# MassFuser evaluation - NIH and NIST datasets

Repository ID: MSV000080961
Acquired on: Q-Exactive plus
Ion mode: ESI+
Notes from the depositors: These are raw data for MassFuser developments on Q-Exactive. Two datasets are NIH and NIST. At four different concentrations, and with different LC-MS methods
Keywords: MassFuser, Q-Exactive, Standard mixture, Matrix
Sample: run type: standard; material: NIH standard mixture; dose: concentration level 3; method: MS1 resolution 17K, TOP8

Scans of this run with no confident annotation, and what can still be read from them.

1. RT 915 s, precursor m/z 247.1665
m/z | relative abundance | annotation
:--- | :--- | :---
56.965 | 53 | 
57.070 | 75 | C4H9+
67.055 | 28 | 
71.086 | 57 | C5H11+
81.070 | 45 | C6H9+
83.086 | 35 | 
85.102 | 32 | 
95.085 | 65 | C7H11+
109.101 | 42 | C8H13+
124.087 | 999 | C6H10N3+
131.002 | 107 | 
148.087 | 44 | C8H10N3+
149.012 | 386 | 
167.022 | 55 | 
194.125 | 94 | 
203.130 | 56 | C11H15N4+
ID: Ion formula probably C12H19N6+. The call may need more than this one scan. Estimated probability 0.73.

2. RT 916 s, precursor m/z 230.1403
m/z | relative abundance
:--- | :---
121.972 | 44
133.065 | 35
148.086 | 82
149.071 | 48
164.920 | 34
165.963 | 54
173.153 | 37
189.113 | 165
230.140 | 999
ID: Ion formula probably C12H16N5+. The call may need more than this one scan.

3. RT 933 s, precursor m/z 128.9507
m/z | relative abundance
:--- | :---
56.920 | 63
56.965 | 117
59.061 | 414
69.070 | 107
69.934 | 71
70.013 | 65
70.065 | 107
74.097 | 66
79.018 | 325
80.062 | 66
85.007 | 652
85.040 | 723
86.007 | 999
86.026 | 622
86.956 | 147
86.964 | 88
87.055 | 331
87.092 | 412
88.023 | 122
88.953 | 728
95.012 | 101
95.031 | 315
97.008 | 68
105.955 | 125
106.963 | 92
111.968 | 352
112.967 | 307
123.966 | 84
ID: No confident formula. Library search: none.

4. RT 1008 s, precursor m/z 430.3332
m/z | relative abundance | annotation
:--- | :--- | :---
57.070 | 42 | C4H9+
84.013 | 22 | 
90.977 | 355 | 
97.006 | 21 | 
120.081 | 999 | C8H10N+
158.964 | 232 | 
166.086 | 719 | C9H12NO2+
226.952 | 88 | 
231.288 | 21 | 
293.882 | 30 | 
311.293 | 48 | 
ID: A weak lead: FA 18:1 amide of phenylalanine, C27H43NO3, [M+H]+. Estimated probability 0.51.

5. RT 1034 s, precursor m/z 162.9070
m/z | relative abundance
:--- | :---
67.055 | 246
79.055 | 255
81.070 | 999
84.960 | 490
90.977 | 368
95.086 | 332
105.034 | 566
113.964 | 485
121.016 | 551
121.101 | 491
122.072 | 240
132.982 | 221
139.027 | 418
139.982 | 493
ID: No confident formula. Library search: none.

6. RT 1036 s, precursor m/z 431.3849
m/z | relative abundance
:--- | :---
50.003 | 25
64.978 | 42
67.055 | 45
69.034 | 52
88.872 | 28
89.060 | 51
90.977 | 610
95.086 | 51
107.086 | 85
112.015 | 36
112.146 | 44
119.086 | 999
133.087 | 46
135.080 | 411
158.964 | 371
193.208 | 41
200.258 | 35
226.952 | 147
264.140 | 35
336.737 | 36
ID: No confident formula. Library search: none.

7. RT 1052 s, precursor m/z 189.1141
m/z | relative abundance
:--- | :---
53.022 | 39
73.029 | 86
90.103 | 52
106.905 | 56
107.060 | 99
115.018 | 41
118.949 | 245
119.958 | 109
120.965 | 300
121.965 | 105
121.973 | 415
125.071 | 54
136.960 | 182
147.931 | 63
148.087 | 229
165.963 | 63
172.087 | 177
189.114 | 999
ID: Ion formula probably C10H13N4+. May be an in-source fragment.

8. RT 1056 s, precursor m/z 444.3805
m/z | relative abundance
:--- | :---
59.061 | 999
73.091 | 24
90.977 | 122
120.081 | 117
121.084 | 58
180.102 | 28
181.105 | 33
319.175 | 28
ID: Candidate ion formulas, none certain: C24H50N3O4+, score 0.47. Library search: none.

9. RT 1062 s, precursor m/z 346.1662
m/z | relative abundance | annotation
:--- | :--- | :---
57.071 | 38 | C4H9+
80.948 | 303 | 
81.070 | 170 | C6H9+
83.086 | 363 | C6H11+
90.977 | 76 | 
95.086 | 249 | C7H11+
109.101 | 344 | C8H13+
111.118 | 60 | 
123.117 | 681 | C9H15+
133.982 | 58 | 
159.805 | 51 | 
165.039 | 62 | 
167.994 | 397 | 
346.166 | 999 | C19H24NO5+ precursor
ID: Ion formula probably C19H24NO5+. The call may need more than this one scan. Estimated probability 0.59.

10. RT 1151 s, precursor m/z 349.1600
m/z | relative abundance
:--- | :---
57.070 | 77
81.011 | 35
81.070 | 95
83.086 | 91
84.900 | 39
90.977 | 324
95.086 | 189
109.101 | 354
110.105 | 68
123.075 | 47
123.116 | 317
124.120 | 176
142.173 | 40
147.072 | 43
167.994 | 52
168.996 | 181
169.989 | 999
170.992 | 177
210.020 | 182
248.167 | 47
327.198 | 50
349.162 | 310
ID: No confident formula. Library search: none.

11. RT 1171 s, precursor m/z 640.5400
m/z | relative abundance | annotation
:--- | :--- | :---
57.070 | 119 | C4H9+
64.978 | 69 | 
71.086 | 126 | C5H11+
89.060 | 999 | 
133.086 | 401 | 
163.188 | 63 | 
482.806 | 62 | 
486.469 | 72 | 
495.119 | 82 | 
501.572 | 71 | 
ID: [M+NH4]+ of C34H70O9; a weak lead is CCCCCCCCCCCCCCCCCCOCCOCCOCCOCCOCCOCCOCCOCCO or something close to it. Likely class: Organooxygen compounds. Estimated probability 0.58.
Structure candidates for C34H70O9 [M+NH4]+, most likely first: CCCCCCCCCCCCCCCCCCOCCOCCOCCOCCOCCOCCOCCOCCO 0.58; none of these 0.42

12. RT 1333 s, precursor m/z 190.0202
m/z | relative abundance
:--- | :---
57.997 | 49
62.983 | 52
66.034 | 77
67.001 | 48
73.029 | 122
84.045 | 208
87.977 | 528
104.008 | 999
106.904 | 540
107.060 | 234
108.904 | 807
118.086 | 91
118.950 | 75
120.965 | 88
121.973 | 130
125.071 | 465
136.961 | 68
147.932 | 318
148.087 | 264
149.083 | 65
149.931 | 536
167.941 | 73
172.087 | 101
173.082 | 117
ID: No confident formula. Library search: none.
